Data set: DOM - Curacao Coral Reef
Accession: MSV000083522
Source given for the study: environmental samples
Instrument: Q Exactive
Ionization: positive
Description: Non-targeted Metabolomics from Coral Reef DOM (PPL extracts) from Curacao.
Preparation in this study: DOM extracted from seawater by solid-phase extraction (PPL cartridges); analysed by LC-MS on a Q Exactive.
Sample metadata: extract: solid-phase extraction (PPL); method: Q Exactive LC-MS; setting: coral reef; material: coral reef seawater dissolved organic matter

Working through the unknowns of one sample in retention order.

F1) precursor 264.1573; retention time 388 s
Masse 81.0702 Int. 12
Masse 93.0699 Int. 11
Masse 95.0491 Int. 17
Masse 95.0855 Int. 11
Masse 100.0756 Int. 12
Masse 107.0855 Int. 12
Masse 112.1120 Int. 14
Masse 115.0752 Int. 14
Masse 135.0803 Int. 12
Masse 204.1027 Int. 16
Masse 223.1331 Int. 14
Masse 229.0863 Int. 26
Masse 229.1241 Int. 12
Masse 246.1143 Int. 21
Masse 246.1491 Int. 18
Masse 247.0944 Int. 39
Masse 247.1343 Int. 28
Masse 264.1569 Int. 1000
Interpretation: Composition C13H23NNaO3+; not identified further. Another ion of the same compound would help confirm this. Estimated probability 0.92.
Peak formulas, by exact mass: 264.1569 C13H23NNaO3+ precursor | 223.1331 C13H19O3+ (H4NNa lost) | 135.0803 C9H11O+ | 115.0752 C6H11O2+ | 112.1120 C7H14N+ | 107.0855 C8H11+ | 100.0756 C5H10NO+ | 95.0855 C7H11+ | 95.0491 C6H7O+ | 93.0699 C7H9+ | 81.0702 C6H9+

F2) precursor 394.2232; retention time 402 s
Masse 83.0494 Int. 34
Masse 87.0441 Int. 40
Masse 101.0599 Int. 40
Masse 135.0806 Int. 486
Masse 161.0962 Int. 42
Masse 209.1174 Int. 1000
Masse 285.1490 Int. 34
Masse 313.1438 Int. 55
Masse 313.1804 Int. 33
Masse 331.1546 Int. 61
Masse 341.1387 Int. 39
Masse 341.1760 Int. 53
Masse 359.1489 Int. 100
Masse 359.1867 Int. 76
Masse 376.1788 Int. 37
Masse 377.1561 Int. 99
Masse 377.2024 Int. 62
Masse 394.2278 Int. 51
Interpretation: Likely Bisphenol A bis(2,3-dihydroxypropyl) ether, CC(C)(c1ccc(OCC(O)CO)cc1)c1ccc(OCC(O)CO)cc1 or a close isomer (C21H28O6, [M+NH4]+). Likely class: Benzene and substituted derivatives. Estimated probability 0.89.
Peak formulas, by exact mass: 359.1867 C21H27O5+ (H2O + NH3 lost) | 341.1760 C21H25O4+ (2 H2O + NH3 lost) | 331.1546 C19H23O5+ (C2H9NO lost) | 313.1438 C19H21O4+ (C2H11NO2 lost) | 209.1174 C12H17O3+ | 161.0962 C11H13O+ | 135.0806 C9H11O+ | 101.0599 C5H9O2+
Structure candidates for C21H28O6 [M+NH4]+, most likely first: Bisphenol A bis(2,3-dihydroxypropyl) ether, CC(C)(c1ccc(OCC(O)CO)cc1)c1ccc(OCC(O)CO)cc1 0.44 | other 0.56

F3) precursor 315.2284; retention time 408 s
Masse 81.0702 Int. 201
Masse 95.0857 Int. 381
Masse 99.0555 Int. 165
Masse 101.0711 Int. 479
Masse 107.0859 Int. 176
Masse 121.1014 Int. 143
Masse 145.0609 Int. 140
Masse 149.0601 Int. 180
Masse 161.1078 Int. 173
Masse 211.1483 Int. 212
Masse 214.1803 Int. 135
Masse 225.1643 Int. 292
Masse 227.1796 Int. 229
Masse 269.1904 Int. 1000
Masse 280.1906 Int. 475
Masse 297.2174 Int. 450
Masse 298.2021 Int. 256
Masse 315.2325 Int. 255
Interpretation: Likely formula C16H30N2O4 ([M+H]+, ion C16H31N2O4+). Estimated probability 0.76.
Peak formulas, by exact mass: 298.2021 C16H28NO4+ (NH3 lost) | 297.2174 C16H29N2O3+ (H2O lost) | 280.1906 C16H26NO3+ (H2O + NH3 lost) | 214.1803 C12H24NO2+ | 161.1078 C10H13N2+ | 149.0601 C9H9O2+ | 145.0609 C5H9N2O3+ | 121.1014 C9H13+ | 107.0859 C8H11+ | 101.0711 C4H9N2O+ | 99.0555 C4H7N2O+ | 95.0857 C7H11+ | 81.0702 C6H9+

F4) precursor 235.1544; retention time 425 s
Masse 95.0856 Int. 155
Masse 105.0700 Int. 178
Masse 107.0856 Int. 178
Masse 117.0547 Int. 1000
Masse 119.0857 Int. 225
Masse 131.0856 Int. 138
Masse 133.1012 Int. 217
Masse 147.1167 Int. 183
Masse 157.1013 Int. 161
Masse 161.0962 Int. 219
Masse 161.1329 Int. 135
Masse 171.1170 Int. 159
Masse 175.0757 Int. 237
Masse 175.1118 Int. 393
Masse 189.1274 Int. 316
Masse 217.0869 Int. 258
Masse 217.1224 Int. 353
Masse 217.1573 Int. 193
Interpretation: Likely formula C11H22O5 ([M+H]+, ion C11H23O5+).

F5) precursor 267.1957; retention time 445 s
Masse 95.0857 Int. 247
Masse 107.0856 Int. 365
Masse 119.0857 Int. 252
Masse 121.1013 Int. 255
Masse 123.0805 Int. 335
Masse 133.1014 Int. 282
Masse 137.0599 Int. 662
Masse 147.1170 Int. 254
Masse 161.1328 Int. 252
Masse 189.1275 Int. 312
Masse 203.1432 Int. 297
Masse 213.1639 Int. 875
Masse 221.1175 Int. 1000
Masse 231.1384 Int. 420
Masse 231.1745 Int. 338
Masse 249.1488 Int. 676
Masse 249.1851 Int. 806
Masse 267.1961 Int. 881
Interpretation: Likely formula C16H26O3 ([M+H]+, ion C16H27O3+). Estimated probability 0.87.
Peak formulas, by exact mass: 267.1961 C16H27O3+ precursor | 249.1851 C16H25O2+ (H2O lost) | 231.1745 C16H23O+ (2 H2O lost) | 213.1639 C16H21+ (3 H2O lost) | 203.1432 C14H19O+ (C2H8O2 lost) | 189.1275 C13H17O+ (C3H10O2 lost) | 161.1328 C12H17+ | 147.1170 C11H15+ | 137.0599 C8H9O2+ | 133.1014 C10H13+ | 123.0805 C8H11O+ | 121.1013 C9H13+ | 119.0857 C9H11+ | 107.0856 C8H11+ | 95.0857 C7H11+

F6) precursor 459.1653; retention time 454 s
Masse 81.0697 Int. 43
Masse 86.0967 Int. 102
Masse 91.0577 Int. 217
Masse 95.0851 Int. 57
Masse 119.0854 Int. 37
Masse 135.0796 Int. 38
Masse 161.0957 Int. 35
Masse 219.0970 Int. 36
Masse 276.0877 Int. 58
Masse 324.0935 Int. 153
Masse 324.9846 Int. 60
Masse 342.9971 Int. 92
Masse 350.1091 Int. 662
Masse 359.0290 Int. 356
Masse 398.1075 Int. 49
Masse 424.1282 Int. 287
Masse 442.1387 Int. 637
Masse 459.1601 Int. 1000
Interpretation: Neutral losses: NH3 to 442.1387, H2O + NH3 to 424.1282. By mass alone: 119.0854 C9H11+, 95.0851 C7H11+, 86.0967 C5H12N+, 81.0697 C6H9+. No formula scored well. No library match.

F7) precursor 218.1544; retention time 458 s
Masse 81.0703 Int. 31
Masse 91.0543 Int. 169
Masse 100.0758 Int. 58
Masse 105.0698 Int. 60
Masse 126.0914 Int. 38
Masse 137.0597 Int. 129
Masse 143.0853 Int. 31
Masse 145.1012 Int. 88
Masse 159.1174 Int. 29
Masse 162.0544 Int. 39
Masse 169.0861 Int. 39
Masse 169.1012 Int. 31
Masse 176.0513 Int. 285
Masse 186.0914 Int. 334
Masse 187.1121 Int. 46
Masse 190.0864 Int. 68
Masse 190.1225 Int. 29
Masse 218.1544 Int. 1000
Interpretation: Tentative composition C14H20NO+. The call may need more than this one scan.

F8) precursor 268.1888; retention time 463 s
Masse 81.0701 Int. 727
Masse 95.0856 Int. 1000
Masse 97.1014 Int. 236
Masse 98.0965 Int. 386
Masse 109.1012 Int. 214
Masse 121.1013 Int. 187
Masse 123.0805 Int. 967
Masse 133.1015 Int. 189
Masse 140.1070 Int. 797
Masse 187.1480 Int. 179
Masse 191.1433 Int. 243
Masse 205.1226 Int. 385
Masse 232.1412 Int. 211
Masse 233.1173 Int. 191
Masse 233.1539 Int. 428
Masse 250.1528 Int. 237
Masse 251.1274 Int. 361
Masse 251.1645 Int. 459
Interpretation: By mass alone: 140.1070 C8H14NO+, 123.0805 C8H11O+, 109.1012 C8H13+, 98.0965 C6H12N+, 97.1014 C7H13+. Formula candidates: C13H27NNaO3+ 0.10. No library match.

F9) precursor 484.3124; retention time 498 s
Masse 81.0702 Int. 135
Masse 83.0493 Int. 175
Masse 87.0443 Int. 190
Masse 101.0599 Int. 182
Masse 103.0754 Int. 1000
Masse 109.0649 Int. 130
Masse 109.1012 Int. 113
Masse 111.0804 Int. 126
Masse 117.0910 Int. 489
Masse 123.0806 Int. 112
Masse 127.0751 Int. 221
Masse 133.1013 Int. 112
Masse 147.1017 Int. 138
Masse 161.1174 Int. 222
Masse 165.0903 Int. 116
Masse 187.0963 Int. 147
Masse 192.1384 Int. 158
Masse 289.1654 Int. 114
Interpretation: Tentative composition C22H46NO10+. Estimated probability 0.57.
Peak formulas, by exact mass: 192.1384 C12H18NO+ | 187.0963 C9H15O4+ | 165.0903 C10H13O2+ | 161.1174 C8H17O3+ | 147.1017 C7H15O3+ | 133.1013 C10H13+ | 127.0751 C7H11O2+ | 123.0806 C8H11O+ | 117.0910 C6H13O2+ | 111.0804 C7H11O+ | 109.1012 C8H13+ | 109.0649 C7H9O+ | 103.0754 C5H11O2+ | 101.0599 C5H9O2+ | 87.0443 C4H7O2+ | 83.0493 C5H7O+ | 81.0702 C6H9+
Structure candidates for C22H42O10 [M+NH4]+, most likely first: C#CCOCCOCCOCCOCCOCCOCCOCCOCCOCCOC 0.13 | other 0.87

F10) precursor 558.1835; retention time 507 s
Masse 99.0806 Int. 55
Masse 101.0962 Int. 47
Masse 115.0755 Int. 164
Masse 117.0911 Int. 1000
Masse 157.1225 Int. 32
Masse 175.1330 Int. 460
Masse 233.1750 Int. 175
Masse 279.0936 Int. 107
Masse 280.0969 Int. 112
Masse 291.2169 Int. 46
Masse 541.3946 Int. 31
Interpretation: By mass alone: 117.0911 C6H13O2+, 115.0755 C6H11O2+, 99.0806 C6H11O+. No formula scored well. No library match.

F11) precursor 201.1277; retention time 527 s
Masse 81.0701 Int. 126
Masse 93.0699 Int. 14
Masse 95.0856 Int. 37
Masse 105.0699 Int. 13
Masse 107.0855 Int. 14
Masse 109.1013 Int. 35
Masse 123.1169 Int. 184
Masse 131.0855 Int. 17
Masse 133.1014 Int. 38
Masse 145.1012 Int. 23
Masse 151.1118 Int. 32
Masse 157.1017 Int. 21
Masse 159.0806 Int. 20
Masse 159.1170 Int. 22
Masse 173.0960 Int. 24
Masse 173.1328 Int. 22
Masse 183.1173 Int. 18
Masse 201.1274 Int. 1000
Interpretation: Composition C14H17O+; not identified further. Estimated probability 0.98.
Peak formulas, by exact mass: 201.1274 C14H17O+ precursor | 183.1173 C14H15+ (H2O lost) | 173.1328 C13H17+ (CO lost) | 173.0960 C12H13O+ (C2H4 lost) | 159.1170 C12H15+ (C2H2O lost) | 159.0806 C11H11O+ (C3H6 lost) | 157.1017 C12H13+ (C2H4O lost) | 151.1118 C10H15O+ (C4H2 lost) | 145.1012 C11H13+ (C3H4O lost) | 133.1014 C10H13+ (C4H4O lost) | 131.0855 C10H11+ (C4H6O lost) | 109.1013 C8H13+ (C6H4O lost) | 107.0855 C8H11+ (C6H6O lost) | 105.0699 C8H9+ (C6H8O lost) | 95.0856 C7H11+ | 93.0699 C7H9+ | 81.0701 C6H9+

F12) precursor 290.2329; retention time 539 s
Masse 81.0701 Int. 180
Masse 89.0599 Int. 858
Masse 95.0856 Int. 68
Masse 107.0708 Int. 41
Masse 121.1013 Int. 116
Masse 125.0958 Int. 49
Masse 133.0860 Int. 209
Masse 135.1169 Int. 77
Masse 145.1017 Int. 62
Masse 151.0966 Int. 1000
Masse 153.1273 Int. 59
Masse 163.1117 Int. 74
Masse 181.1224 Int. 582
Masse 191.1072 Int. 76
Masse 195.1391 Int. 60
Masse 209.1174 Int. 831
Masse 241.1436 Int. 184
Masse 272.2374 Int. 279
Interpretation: Tentative composition C15H32NO4+. Estimated probability 0.67.
Peak formulas, by exact mass: 195.1391 C12H19O2+ (C3H13NO2 lost) | 153.1273 C10H17O+ | 151.0966 C6H15O4+ | 145.1017 C11H13+ | 135.1169 C10H15+ | 125.0958 C8H13O+ | 121.1013 C9H13+ | 107.0708 C4H11O3+ | 95.0856 C7H11+ | 81.0701 C6H9+

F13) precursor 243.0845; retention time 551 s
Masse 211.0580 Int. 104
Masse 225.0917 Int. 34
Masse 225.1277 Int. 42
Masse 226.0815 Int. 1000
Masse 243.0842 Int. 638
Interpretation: Likely formula C15H14OS ([M+H]+, ion C15H15OS+). Estimated probability 0.89.
Peak formulas, by exact mass: 243.0842 C15H15OS+ precursor | 226.0815 C15H14S+• | 211.0580 C14H11S+ (CH4O lost)
Structure candidates for C15H14OS [M+H]+, most likely first: 9,9-dimethylthioxanthene 10-oxide, CC1(C)c2ccccc2S(=O)c2ccccc21 0.10 | 2,7-dimethyl-9H-thioxanthene 10-oxide, Cc1ccc2c(c1)Cc1cc(C)ccc1S2=O 0.07 | 2-ethyl-8-methyldibenzothiophene 5-oxide, CCc1ccc2c(c1)-c1cc(C)ccc1S2=O 0.04 | 1,2-dimethyl-9H-thioxanthene 10-oxide, Cc1ccc2c(c1C)Cc1ccccc1S2=O 0.04 | other 0.75

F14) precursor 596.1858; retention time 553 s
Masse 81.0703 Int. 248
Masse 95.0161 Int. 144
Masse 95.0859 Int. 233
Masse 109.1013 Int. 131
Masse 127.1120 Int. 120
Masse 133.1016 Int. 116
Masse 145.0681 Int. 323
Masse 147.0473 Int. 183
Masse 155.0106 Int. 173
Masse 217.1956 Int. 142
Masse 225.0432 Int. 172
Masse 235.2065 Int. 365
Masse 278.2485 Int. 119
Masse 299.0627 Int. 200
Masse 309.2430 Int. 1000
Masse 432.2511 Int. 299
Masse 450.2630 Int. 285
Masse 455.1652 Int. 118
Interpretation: Neutral losses: C2H8NO4P to 455.1652. By mass alone: 133.1016 C10H13+, 127.1120 C8H15O+, 109.1013 C8H13+, 95.0859 C7H11+, 81.0703 C6H9+. No formula scored well. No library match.

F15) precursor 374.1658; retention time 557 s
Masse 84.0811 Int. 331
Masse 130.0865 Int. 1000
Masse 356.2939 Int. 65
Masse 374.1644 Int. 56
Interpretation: By mass alone: 130.0865 C6H12NO2+, 84.0811 C5H10N+. Formula candidates: C13H28NO11+ 0.75. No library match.
